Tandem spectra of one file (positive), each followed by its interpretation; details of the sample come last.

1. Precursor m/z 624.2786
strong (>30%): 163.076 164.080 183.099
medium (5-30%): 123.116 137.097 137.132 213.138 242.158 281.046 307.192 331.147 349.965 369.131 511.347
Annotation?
Small ions: 137.132 C10H17+, 137.097 C9H13O+. RT = 433 s

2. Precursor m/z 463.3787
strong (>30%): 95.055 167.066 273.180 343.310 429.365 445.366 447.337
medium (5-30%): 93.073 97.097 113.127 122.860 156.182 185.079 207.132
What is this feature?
Ion formula probably C29H51O4+. Some main peaks are unassigned, so the spectrum may be mixed. RT = 490 s

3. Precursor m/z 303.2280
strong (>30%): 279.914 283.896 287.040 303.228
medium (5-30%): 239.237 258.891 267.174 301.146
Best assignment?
The ion is C18H32NaO2+. Another ion of the same compound would help confirm this. RT = 455 s

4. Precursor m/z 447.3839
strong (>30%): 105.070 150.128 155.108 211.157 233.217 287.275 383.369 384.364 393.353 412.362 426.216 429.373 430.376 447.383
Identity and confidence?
Ion formula probably C29H51O3+. Some main peaks are unassigned, so the spectrum may be mixed. RT = 472 s

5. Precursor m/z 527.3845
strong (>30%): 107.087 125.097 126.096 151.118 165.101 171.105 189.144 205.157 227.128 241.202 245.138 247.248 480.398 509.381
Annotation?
Small ions: 125.097 C8H13O+. RT = 490 s

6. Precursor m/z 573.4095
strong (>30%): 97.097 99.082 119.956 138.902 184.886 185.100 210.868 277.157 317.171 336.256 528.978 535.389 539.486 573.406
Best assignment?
Small ions: 99.082 C6H11O+. RT = 549 s

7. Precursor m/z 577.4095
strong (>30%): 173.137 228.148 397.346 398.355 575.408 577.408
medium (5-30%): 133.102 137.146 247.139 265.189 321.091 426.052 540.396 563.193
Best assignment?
Ion formula probably C34H57O7+. Some main peaks are unassigned, so the spectrum may be mixed. RT = 434 s

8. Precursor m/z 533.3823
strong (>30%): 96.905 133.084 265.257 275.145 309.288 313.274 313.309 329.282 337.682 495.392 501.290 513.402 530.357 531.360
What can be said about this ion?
Unknown. RT = 466 s

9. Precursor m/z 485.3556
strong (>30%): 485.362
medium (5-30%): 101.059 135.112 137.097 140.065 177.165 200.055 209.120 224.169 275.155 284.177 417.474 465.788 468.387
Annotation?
Ion formula probably C29H50NaO4+. Another ion of the same compound would help confirm this. Some main peaks are unassigned, so the spectrum may be mixed. RT = 490 s

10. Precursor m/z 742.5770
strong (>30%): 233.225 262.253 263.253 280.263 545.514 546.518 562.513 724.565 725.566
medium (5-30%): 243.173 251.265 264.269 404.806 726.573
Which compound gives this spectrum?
Ion formula probably C42H81NO7P+. (p = 0.54). RT = 570 s.
Assigned peaks: m/z 724.565 C42H79NO6P+ (H2O lost) | m/z 280.263 C18H34NO+ | m/z 264.269 C18H34N+ | m/z 262.253 C18H32N+ | m/z 243.173 C17H23O+ | m/z 233.225 C17H29+

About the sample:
Instrument: maXis
Study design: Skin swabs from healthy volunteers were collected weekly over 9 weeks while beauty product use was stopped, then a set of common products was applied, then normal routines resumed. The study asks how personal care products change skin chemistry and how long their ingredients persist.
Method: C18 positive ESI, maXis Q-TOF
Run type: blank
Title: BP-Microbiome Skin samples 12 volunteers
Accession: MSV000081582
